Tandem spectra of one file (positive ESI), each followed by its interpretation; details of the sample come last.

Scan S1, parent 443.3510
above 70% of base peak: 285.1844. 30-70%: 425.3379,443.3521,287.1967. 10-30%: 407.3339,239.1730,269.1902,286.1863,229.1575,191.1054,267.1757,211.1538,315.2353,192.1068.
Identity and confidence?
The ion is C29H47O3+. It comes off at 6.1 min.

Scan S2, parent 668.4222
above 70% of base peak: 420.2503. 30-70%: 264.1945,282.2087 [C19H26N2+•],349.2342 [C16H33N2O6+],351.2273 [C19H31N2O4+],333.2215 [C24H29O+],231.1706 [C11H23N2O3+],323.2301. 10-30%: 236.1998 [C15H26NO+],402.2367 [C22H32N3O4+],256.1267,438.2570,421.2510,265.1990.
Identity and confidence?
C33H58N5O9+; most likely C33H57N5O9 as [M+H]+. No structure assigned. Likely class: Peptidomimetics. This scan alone may not settle the call. It comes off at 6.7 min.
Ranked candidates for C33H57N5O9 [M+H]+: Stephensiolide F, CCCCCCC=CCCCC(=O)NC1C(=O)NC(CO)C(=O)NC(CO)C(=O)NC(C(C)C)C(=O)NC(C(C)CC)C(=O)OC1C 0.24; not listed 0.76

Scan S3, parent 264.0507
above 70% of base peak: 167.9943 [C7H6NS2+ (C6H8O lost)]. 10-30%: 168.9989,169.9907,202.0711. below 10%: 231.0668,196.0577,202.0320 [C11H8NOS+ (C2H6S lost)],186.0510,200.0547,203.0668,232.0600.
Annotation?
Best ion formula, uncertain: C13H14NOS2+. This scan alone may not settle the call. It comes off at 6.0 min.
Ranked candidates for C13H13NOS2 [M+H]+: 2-(1,3-benzothiazol-2-ylsulfanyl)cyclohexan-1-one, O=C1CCCCC1Sc1nc2ccccc2s1 0.29; not listed 0.71

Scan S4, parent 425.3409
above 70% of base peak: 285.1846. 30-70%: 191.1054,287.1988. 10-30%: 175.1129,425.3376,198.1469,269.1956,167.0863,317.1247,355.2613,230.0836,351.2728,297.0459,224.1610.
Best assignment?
The ion is C29H45O2+. Some main peaks are unassigned, so the spectrum may be mixed. It comes off at 6.1 min.

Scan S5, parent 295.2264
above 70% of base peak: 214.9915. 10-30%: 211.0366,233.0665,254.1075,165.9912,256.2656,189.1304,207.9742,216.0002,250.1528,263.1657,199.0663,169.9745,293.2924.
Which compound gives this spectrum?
Best ion formula, uncertain: C18H31O3+. The call may need more than this one scan. Some main peaks are unassigned, so the spectrum may be mixed. It comes off at 5.9 min.

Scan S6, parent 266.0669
above 70% of base peak: 167.9930 [C7H6NS2+ (C6H10O lost)],266.0670 [C13H16NOS2+ precursor]. 10-30%: 166.9854 [C7H5NS2+•],169.9922,168.9968.
What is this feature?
Tentatively 2-(1,3-benzothiazol-2-ylsulfanyl)cyclohexan-1-ol, OC1CCCCC1Sc1nc2ccccc2s1 (C13H15NOS2, [M+H]+). Likely class: Benzothiazoles. This scan alone may not settle the call. It comes off at 6.6 min.
Ranked candidates for C13H15NOS2 [M+H]+: 2-(1,3-benzothiazol-2-ylsulfanyl)cyclohexan-1-ol, OC1CCCCC1Sc1nc2ccccc2s1 0.61; not listed 0.39

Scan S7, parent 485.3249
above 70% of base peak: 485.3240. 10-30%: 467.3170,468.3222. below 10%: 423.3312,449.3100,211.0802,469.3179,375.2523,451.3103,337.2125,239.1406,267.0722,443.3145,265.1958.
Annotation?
Best ion formula, uncertain: C30H45O5+. It comes off at 5.9 min.

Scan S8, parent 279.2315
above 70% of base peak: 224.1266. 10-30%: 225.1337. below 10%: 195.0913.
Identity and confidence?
Best ion formula, uncertain: C18H31O2+. Some main peaks are unassigned, so the spectrum may be mixed. It comes off at 6.5 min.

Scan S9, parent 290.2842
above 70% of base peak: 290.2835 [C20H36N+ precursor],198.2211 [C13H28N+ (C7H8 lost)]. 30-70%: 249.1822. 10-30%: 271.0772,242.2507. below 10%: 223.1123,283.0825,184.0666,177.1281,189.0759,223.1316,199.2283,219.1363,207.0694.
What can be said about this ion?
Best ion formula, uncertain: C20H36N+. It comes off at 6.4 min.

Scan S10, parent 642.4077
above 70% of base peak: 238.1788,256.1335 [C16H18NO2+]. 30-70%: 394.2359 [C22H34O6+•],239.1853 [C12H23N4O+],256.1877,228.1942,376.2272,279.2105 [C21H27+],210.1885,326.2150. 10-30%: 366.2422,231.1748 [C16H23O+],347.2232 [C22H27N4+],413.2570.
Annotation?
Best ion formula, uncertain: C31H56N5O9+. This scan alone may not settle the call. It comes off at 6.4 min.
Ranked candidates for C31H55N5O9 [M+H]+: Stephensiolide D, CCCCCCCCCC(=O)NC1C(=O)NC(CO)C(=O)NC(CO)C(=O)NC(C(C)C)C(=O)NC(C(C)CC)C(=O)OC1C 0.21; not listed 0.79

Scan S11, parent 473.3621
above 70% of base peak: 203.1798 [C15H23+]. 30-70%: 409.3475 [C29H45O+ (CH2O2 + H2O lost)],205.1576 [C14H21O+],189.1614. 10-30%: 204.1833,205.1960,187.1509,201.1636 [C15H21+],381.3482,313.2569,219.1728,410.3463. below 10%: 207.1686,471.3486.
Best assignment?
The ion is C30H49O4+. This scan alone may not settle the call. It comes off at 6.7 min.
Ranked candidates for C30H48O4 [M+H]+: Echinocystic acid, CC1(C)CCC2(C(=O)O)C(O)CC3(C)C(=CCC4C5(C)CCC(O)C(C)(C)C5CCC43C)C2C1 0.21; Pomolic acid, CC1CCC2(C(=O)O)CCC3(C)C(=CCC4C5(C)CCC(O)C(C)(C)C5CCC43C)C2C1(C)O 0.07; Corosolic acid, CC1CCC2(C(=O)O)CCC3(C)C(=CCC4C5(C)CC(O)C(O)C(C)(C)C5CCC43C)C2C1C 0.06; Maslinic acid, CC1(C)CCC2(C(=O)O)CCC3(C)C(=CCC4C5(C)CC(O)C(O)C(C)(C)C5CCC43C)C2C1 0.03; Siaresinol, CC1(C)CCC2(C(=O)O)CCC3(C)C(=CCC4C5(C)CCC(O)C(C)(C)C5CCC43C)C2C1O 0.03; not listed 0.60

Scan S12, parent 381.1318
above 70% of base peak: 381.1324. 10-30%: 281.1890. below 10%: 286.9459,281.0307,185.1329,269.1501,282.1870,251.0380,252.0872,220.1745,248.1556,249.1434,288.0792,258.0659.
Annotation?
Best ion formula, uncertain: C20H22NaO6+. This scan alone may not settle the call. It comes off at 6.1 min.

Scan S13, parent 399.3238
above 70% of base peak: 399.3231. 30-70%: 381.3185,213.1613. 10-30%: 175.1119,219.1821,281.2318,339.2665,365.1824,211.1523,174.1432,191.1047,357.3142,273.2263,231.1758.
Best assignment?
The ion is C27H43O2+. This scan alone may not settle the call. Some main peaks are unassigned, so the spectrum may be mixed. It comes off at 6.1 min.

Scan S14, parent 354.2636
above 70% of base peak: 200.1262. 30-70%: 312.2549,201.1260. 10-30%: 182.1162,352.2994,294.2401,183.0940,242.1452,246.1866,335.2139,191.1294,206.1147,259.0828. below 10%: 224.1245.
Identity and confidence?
Best ion formula, uncertain: C20H36NO4+. It comes off at 6.6 min.

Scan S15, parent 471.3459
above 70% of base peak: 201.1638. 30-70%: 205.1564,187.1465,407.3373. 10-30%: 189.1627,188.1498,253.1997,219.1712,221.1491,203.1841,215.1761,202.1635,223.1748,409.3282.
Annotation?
The ion is C30H47O4+. Some main peaks are unassigned, so the spectrum may be mixed. It comes off at 5.8 min.

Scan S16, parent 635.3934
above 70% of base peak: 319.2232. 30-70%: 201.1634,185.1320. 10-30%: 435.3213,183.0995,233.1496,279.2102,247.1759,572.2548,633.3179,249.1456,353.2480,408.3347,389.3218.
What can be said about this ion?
The ion is C39H55O7+. This scan alone may not settle the call. Some main peaks are unassigned, so the spectrum may be mixed. It comes off at 6.6 min.

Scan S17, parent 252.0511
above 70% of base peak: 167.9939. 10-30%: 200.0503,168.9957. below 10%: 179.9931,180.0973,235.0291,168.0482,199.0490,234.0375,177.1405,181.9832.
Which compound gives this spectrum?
Tentative formulas, best first: C12H14NOS2+ (44% of fragment height). If right, neutral C12H13NOS2, [M+H]+. Under C12H14NOS2+: fragments: 179.9931 C8H6NS2+, 168.0482 C8H10NOS+, 167.9939 C7H6NS2+. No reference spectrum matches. It comes off at 6.0 min.

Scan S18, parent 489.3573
above 70% of base peak: 205.1586 [C14H21O+],201.1642 [C15H21+]. 30-70%: 407.3362. 10-30%: 187.1491,213.1636 [C16H21+],353.2796,217.1948 [C16H25+],223.1706,219.1817,202.1679,189.1612,206.1642,425.3380,408.3332.
Best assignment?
The ion is C30H49O5+. Likely class: Prenol lipids. This scan alone may not settle the call. It comes off at 5.8 min.
Ranked candidates for C30H48O5 [M+H]+: euscaphic acid, CC1CCC2(C(=O)O)CCC3(C)C(=CCC4C5(C)CC(O)C(O)C(C)(C)C5CCC43C)C2C1(C)O 0.29; CC1C(O)CC2(C(=O)O)CCC3(C)C(=CCC4C5(C)CC(O)C(O)C(C)(C)C5CCC43C)C2C1C 0.03; not listed 0.68

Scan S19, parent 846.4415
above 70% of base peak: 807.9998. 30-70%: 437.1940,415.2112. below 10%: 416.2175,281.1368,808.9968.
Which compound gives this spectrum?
Best ion formula, uncertain: C48H64NO12+. Another ion of the same compound would help confirm this. Some main peaks are unassigned, so the spectrum may be mixed. It comes off at 5.8 min.

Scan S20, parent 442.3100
above 70% of base peak: 265.1585 [C19H21O+]. 30-70%: 343.2065 [C25H27O+ (C6H13N lost)]. 10-30%: 266.1603,344.2123,362.1969. below 10%: 232.1222.
Annotation?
Best ion formula, uncertain: C31H40NO+. It comes off at 6.5 min.

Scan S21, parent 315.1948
above 70% of base peak: 187.1106 [C13H15O+]. 30-70%: 199.1094. 10-30%: 188.1202 [C13H16O+•],315.1942 [C20H27O3+ precursor],213.1275 [C15H17O+],227.1414. below 10%: 227.1789 [C17H23+ (C3H4O3 lost)],269.1902 [C19H25O+ (CH2O2 lost)],237.1235,209.1311,214.1268,226.1358,259.1103,175.0967.
Best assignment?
C20H27O3+; most likely C20H26O3 as [M+H]+. No structure assigned. It comes off at 6.3 min.
Ranked candidates for C20H26O3 [M+H]+: CC(C)c1ccc2c(c1)C(=O)CC1C(C)(C(=O)O)CCCC21C 0.43; 12-Oxograndiflorenic acid, C=C1CC23CCC4C(C)(C(=O)O)CCCC4(C)C2=CC(=O)C1C3 0.03; not listed 0.54

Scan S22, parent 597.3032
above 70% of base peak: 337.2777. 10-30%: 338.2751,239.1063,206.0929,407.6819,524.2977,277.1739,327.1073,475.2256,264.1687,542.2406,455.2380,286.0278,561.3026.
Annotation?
Best ion formula, uncertain: C27H50O12P+. This scan alone may not settle the call. It comes off at 6.0 min.

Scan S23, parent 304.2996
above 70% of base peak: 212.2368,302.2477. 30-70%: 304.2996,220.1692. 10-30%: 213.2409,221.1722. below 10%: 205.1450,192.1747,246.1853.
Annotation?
[M]+ of C21H38N; probably Benzododecinium, CCCCCCCCCCCC[N+](C)(C)Cc1ccccc1 or a near isomer. It comes off at 6.4 min.

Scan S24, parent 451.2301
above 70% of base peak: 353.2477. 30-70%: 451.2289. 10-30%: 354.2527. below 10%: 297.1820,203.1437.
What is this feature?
Best ion formula, uncertain: C22H36NaO8+. Another ion of the same compound would help confirm this. Some main peaks are unassigned, so the spectrum may be mixed. It comes off at 6.3 min.

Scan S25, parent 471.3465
above 70% of base peak: 471.3471 [C30H47O4+ precursor]. 10-30%: 425.3398 [C29H45O2+ (CH2O2 lost)],235.1695 [C15H23O2+]. below 10%: 217.1583 [C15H21O+],407.3326,426.3453,189.1653,317.2087,271.2032,236.1696,199.1477 [C15H19+],207.1728,175.1468,241.1956 [C18H25+].
What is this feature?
The ion is C30H47O4+. This scan alone may not settle the call. It comes off at 6.7 min.
Ranked candidates for C30H46O4 [M+H]+: enoxolone, CC1(C(=O)O)CCC2(C)CCC3(C)C(=CC(=O)C4C5(C)CCC(O)C(C)(C)C5CCC43C)C2C1 0.21; Obtusilin, CC1CCC2(C(=O)O)CCC3(C)C(=CC(=O)C4C5(C)CCC(O)C(C)(C)C5CCC43C)C2C1C 0.07; CC1(OC=O)CCC2(C)CCC3(C)C(=CC(=O)C4C5(C)CCC(O)C(C)(C)C5CCC43C)C2C1 0.05; not listed 0.67

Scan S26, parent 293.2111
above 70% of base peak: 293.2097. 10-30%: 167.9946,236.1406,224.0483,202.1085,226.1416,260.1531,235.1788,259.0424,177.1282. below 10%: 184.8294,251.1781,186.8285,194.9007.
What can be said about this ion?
Best ion formula, uncertain: C18H29O3+. This scan alone may not settle the call. It comes off at 6.3 min.

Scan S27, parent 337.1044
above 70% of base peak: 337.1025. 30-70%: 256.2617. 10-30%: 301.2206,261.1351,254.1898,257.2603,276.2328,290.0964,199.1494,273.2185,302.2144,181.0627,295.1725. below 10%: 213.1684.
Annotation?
Best ion formula, uncertain: C18H18NaO5+. Another ion of the same compound would help confirm this. Some main peaks are unassigned, so the spectrum may be mixed. It comes off at 6.0 min.

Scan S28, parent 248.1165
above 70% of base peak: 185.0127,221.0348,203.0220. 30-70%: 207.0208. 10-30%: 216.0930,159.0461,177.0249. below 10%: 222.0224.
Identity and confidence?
Reads as metal adduct ion. It comes off at 6.8 min.

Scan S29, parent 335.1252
above 70% of base peak: 223.1126 [C16H15O+]. 10-30%: 224.1113,195.0837,273.0761,246.0660 [C15H11NaO2+•],301.1634,289.0193. below 10%: 185.0926 [C11H14NaO+],203.0427,248.9584,208.9591,195.1198,305.1637,256.2599.
Annotation?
Best ion formula, uncertain: C19H20NaO4+. May be an in-source fragment. It comes off at 7.0 min.

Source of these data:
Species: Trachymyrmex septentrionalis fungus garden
MS platform: maXis
Study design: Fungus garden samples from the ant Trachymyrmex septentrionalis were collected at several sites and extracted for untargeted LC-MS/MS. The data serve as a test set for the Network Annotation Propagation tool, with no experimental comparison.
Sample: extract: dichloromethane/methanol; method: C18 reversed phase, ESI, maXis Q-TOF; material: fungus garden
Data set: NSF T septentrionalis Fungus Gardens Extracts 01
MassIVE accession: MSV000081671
